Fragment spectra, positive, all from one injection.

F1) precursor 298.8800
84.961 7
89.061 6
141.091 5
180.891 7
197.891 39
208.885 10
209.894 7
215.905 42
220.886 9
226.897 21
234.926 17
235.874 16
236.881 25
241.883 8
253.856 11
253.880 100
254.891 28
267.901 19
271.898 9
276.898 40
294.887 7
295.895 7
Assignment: Reads as inorganic or metal-containing ion. (p = 0.80). Elutes at 479 s.

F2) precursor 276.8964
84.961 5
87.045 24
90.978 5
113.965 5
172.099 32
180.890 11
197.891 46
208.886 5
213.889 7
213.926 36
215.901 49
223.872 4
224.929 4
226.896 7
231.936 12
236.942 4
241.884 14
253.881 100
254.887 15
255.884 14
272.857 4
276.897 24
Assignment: Reads as inorganic or metal-containing ion. (p = 0.80). Elutes at 480 s.

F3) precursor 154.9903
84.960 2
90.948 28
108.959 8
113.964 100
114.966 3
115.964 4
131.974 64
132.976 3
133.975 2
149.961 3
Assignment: Reads as inorganic or metal-containing ion. (p = 0.80). Elutes at 480 s.

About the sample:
Sample origin: Zea mays
Acquired on: Q-Exactive
Method: Q-Exactive LC-MS/MS
Health: healthy
Title: 3D-Maize I
